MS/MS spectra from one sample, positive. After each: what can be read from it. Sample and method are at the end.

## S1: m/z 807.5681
146.832   0.05; 146.982   0.21; 150.131   0.07; 184.075   1.00; 185.077   0.14; 307.056   0.05; 597.483   0.06; 605.529   0.04; 605.571   0.05; 621.491   0.05; 623.501   0.06; 625.513   0.10; 627.532   0.08; 649.513   0.04; 721.480   0.06 C41H70O8P+ (loss of C4H10N2); 749.502   0.06; 750.494   0.06; 750.545   0.08 C43H77NO7P+ (loss of C2H3NO); 750.588   0.04; 751.526   0.13; 757.573   0.04; 758.555   0.04; 780.557   0.10 C44H79NO8P+ (loss of HCN); 781.557   0.05 C43H78N2O8P+ (loss of C2H2); 802.500   0.05; 804.534   0.08; 805.557   0.07; 805.674   0.06
Ion formula probably C45H80N2O8P+. RT = 49.1 min

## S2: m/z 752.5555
109.104   0.07; 119.090   0.07; 146.981   0.93; 164.009   0.06 C4H7NO4P+; 184.074   1.00 C5H15NO4P+; 185.080   0.09; 186.071   0.06; 186.116   0.06; 218.944   0.07; 239.239   0.07 C16H31O+; 240.237   0.08; 241.261   0.06; 263.210   0.08; 294.313   0.07 C20H40N+; 307.291   0.08; 361.274   0.09 C23H37O3+; 384.921   0.06; 387.305   0.07; 441.226   0.12; 478.327   0.08 C24H49NO6P+; 551.506   0.40 C35H67O4+; 552.508   0.19; 573.482   0.33; 574.484   0.12; 608.510   0.06; 697.479   0.18; 750.540   0.08; 750.595   0.06
Ion formula probably C43H79NO7P+. RT = 48.1 min

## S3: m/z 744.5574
109.099   0.09; 184.073   1.00 C5H15NO4P+; 185.072   0.14; 205.193   0.08 C15H25+; 233.186   0.08; 265.243   0.10; 303.198   0.09 C19H27O3+; 361.285   0.06; 602.530   0.07; 603.532   0.11 C39H71O4+; 605.516   0.06 C38H69O5+; 605.549   0.15; 606.552   0.12; 607.551   0.12; 734.545   0.10; 736.594   0.06; 742.511   0.06
Ion formula probably C41H79NO8P+. Class: Glycerophospholipids. RT = 47.9 min

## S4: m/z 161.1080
108.074   0.19; 120.080   0.30 C8H10N+ (loss of C2H3N); 121.088   0.14; 134.098   0.92 C9H12N+ (loss of HCN); 134.121   0.16; 135.103   0.85; 145.073   0.22; 146.083   0.66; 148.112   0.16; 149.119   0.90; 161.107   1.00 C10H13N2+ (precursor)
Ion formula probably C10H13N2+. RT = 50.5 min

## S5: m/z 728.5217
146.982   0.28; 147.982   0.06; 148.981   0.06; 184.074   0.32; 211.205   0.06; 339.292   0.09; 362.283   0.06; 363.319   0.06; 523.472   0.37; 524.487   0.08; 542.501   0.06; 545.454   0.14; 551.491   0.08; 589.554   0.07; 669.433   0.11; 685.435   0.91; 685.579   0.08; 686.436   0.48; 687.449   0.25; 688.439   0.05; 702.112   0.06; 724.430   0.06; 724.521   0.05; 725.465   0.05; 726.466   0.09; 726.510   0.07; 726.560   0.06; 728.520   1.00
Ion formula probably C38H76NNaO8P+. Another ion of the same compound would help confirm this. RT = 50.1 min

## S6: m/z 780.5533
125.000   0.06; 146.982   1.00 C2H5NaO4P+; 147.987   0.05; 184.074   0.36; 465.232   0.05; 466.238   0.05; 502.331   0.06; 510.299   0.04; 575.502   0.29; 576.502   0.12; 597.485   0.52; 598.483   0.14; 599.501   0.09; 721.474   0.15 C39H71NaO8P+ (loss of C3H9N); 722.468   0.05 C38H70NNaO8P+ (loss of C4H10); 778.555   0.07; 780.550   0.64 C42H80NNaO8P+ (precursor)
Tentatively the lipid PC 34:2 (C42H80NO8P, [M+Na]+). RT = 48.0 min

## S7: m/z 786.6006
122.095   0.06 C8H12N+; 146.979   0.14; 184.074   1.00; 577.522   0.06 C37H69O4+; 756.564   0.05; 782.550   0.15; 783.579   0.10; 784.569   0.13; 786.595   0.22 C44H85NO8P+ (precursor)
Ion formula probably C44H85NO8P+. A better scan would help confirm this. RT = 50.5 min

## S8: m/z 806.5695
146.983   0.31 C4H4O4P+; 150.121   0.07; 184.073   1.00 C5H15NO4P+; 185.079   0.05; 597.474   0.10; 599.496   0.08; 605.570   0.06; 621.491   0.08; 624.499   0.09; 625.536   0.06; 627.532   0.17; 628.518   0.11; 649.523   0.10; 698.480   0.10 C38H69NO8P+; 723.472   0.06; 747.498   0.07 C43H72O8P+ (loss of C3H9N); 748.549   0.07; 749.494   0.09; 751.523   0.08 C43H76O8P+ (loss of C3H5N); 756.561   0.16; 757.562   0.06; 774.499   0.08; 780.530   0.30; 781.556   0.09; 802.500   0.12; 803.558   0.08; 804.555   0.17; 806.568   0.16 C46H81NO8P+ (precursor)
Likely formula C46H80NO8P ([M+H]+, ion C46H81NO8P+). Class: Glycerophospholipids. RT = 48.4 min

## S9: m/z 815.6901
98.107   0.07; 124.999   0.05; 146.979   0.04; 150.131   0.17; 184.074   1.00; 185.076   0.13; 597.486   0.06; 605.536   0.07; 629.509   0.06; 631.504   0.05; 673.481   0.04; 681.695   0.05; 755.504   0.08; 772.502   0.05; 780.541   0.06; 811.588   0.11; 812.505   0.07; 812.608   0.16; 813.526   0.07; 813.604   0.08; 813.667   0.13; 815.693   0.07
Ion formula probably C47H94N2O6P+. The selected precursor is its M+2 isotope peak. RT = 47.7 min

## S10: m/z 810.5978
146.977   0.09; 150.130   0.12 C10H16N+; 184.073   1.00 C5H15NO4P+; 185.074   0.10; 467.259   0.04; 625.511   0.06; 627.525   0.05; 749.501   0.04; 806.548   0.10; 807.589   0.06; 808.565   0.14; 810.603   0.23 C46H85NO8P+ (precursor)
Likely formula C46H84NO8P ([M+H]+, ion C46H85NO8P+). Class: Glycerophospholipids. A better scan would help confirm this. RT = 47.8 min

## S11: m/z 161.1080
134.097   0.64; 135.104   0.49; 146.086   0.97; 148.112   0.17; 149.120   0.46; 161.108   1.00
Ion formula probably C10H13N2+. RT = 49.9 min

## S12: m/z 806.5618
146.985   0.10 C4H4O4P+; 183.874   0.06; 184.073   1.00 C5H15NO4P+; 185.081   0.09 C9H13O4+; 186.077   0.05; 575.496   0.05; 605.537   0.06; 623.507   0.06; 627.543   0.06; 721.490   0.04; 749.514   0.05 C43H74O8P+ (loss of C3H7N); 751.515   0.04; 780.526   0.06; 780.569   0.08; 781.573   0.06; 783.553   0.04; 804.553   0.06; 806.567   0.15 C46H81NO8P+ (precursor)
Likely formula C46H80NO8P ([M+H]+, ion C46H81NO8P+). Class: Glycerophospholipids. A better scan would help confirm this. RT = 47.9 min

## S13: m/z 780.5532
109.098   0.05; 135.114   0.05; 146.983   0.36 C4H4O4P+; 184.072   0.29 C5H15NO4P+; 185.081   0.03 C9H13O4+; 467.249   0.05; 573.487   0.05 C37H65O4+; 575.505   0.23 C37H67O4+; 576.504   0.05; 577.522   0.09 C37H69O4+; 578.514   0.04 C36H68NO4+; 597.488   0.27; 598.491   0.09; 599.498   0.13; 600.501   0.04; 637.569   0.05; 721.480   0.14 C41H70O8P+ (loss of C3H9N); 722.486   0.07; 723.494   0.04 C41H72O8P+ (loss of C3H7N); 724.515   0.04; 726.432   0.04; 728.517   0.06 C40H75NO8P+ (loss of C4H4); 749.489   0.04; 756.555   0.08; 758.572   0.05; 776.540   0.04; 778.544   0.05; 780.551   1.00 C44H79NO8P+ (precursor)
Tentatively the lipid PC 36:5 (C44H78NO8P, [M+H]+). RT = 50.1 min

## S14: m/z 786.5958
125.004   0.07; 146.981   0.22; 184.074   1.00 C5H15NO4P+; 185.082   0.10 C9H13O4+; 603.536   0.04 C39H71O4+; 605.532   0.06; 756.536   0.06; 757.551   0.05; 760.554   0.04; 782.565   0.11; 783.564   0.07; 784.586   0.05; 786.600   0.15 C44H85NO8P+ (precursor)
Ion formula probably C44H85NO8P+. Class: Glycerophospholipids. RT = 49.0 min

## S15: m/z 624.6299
296.319   0.05; 310.259   0.06; 311.298   0.86 C20H39O2+; 312.293   0.11 C19H38NO2+; 313.305   0.09; 340.358   0.95 C22H46NO+; 341.357   0.19; 358.361   0.13; 620.926   0.05; 621.363   0.08; 621.618   0.04; 622.623   0.05; 624.632   1.00 C40H82NO3+ (precursor)
[M+H]+ of C40H81NO3; a weak lead is 2-[2-hydroxyethyl(octadecyl)amino]ethyl octadecanoate, CCCCCCCCCCCCCCCCCCN(CCO)CCOC(=O)CCCCCCCCCCCCCCCCC or something close to it. Class: Fatty Acyls. RT = 49.7 min.
Candidates for C40H81NO3 [M+H]+, with the chance of each: 2-[2-hydroxyethyl(octadecyl)amino]ethyl octadecanoate, CCCCCCCCCCCCCCCCCCN(CCO)CCOC(=O)CCCCCCCCCCCCCCCCC, p=69%; not listed, p=31%

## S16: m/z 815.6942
146.985   0.06 C4H4O4P+; 150.126   0.06; 184.073   1.00 C5H15NO4P+; 185.079   0.15; 186.079   0.08; 627.569   0.07; 629.517   0.05; 780.540   0.06; 811.617   0.10; 812.523   0.06; 812.611   0.17; 813.677   0.23
Ion formula probably C47H96N2O6P+. A better scan would help confirm this. RT = 47.7 min

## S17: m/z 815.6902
146.980   0.06; 184.074   1.00; 185.073   0.06; 208.002   0.04; 342.307   0.07; 606.554   0.05 C35H77NO4P+; 627.530   0.04; 630.562   0.05; 755.514   0.05; 811.700   0.05; 812.610   0.15; 813.587   0.05; 813.662   0.08; 813.697   0.17; 815.682   0.05
Tentatively the lipid SM 42:1;O2 (C47H95N2O6P, [M+H]+). RT = 47.6 min

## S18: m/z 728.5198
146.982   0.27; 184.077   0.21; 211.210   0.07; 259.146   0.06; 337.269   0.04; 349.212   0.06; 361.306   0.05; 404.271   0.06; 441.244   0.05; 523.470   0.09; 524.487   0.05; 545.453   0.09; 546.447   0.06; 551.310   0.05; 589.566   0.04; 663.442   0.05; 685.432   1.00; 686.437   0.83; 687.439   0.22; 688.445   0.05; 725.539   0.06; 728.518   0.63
The ion is C38H76NNaO8P+. Another ion of the same compound would help confirm this. Much of the strong signal is not assigned to this ion. RT = 50.6 min

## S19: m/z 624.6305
102.093   0.03 C5H12NO+; 311.295   0.55 C20H39O2+; 312.297   0.10; 313.299   0.05; 340.357   0.62 C22H46NO+; 341.361   0.14; 342.359   0.04; 358.368   0.05 C22H48NO2+; 451.244   0.03; 622.397   0.04; 622.612   0.04; 624.627   1.00 C40H82NO3+ (precursor)
[M+H]+ of C40H81NO3; a weak lead is 2-[2-hydroxyethyl(octadecyl)amino]ethyl octadecanoate, CCCCCCCCCCCCCCCCCCN(CCO)CCOC(=O)CCCCCCCCCCCCCCCCC or something close to it. Class: Fatty Acyls. RT = 50.2 min.
Candidates for C40H81NO3 [M+H]+, with the chance of each: 2-[2-hydroxyethyl(octadecyl)amino]ethyl octadecanoate, CCCCCCCCCCCCCCCCCCN(CCO)CCOC(=O)CCCCCCCCCCCCCCCCC, p=70%; not listed, p=30%

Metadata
Source: Homo sapiens
Acquired on: maXis
Study design: Metabolomics of human cystic fibrosis lung tissue samples analysed by mass spectrometry.
Clinical group: cystic fibrosis
Method: maXis instrument
Material: lung tissue
Study: CysticFibrosis LungTissue
Tags: Cysticn Fibrosis, lung
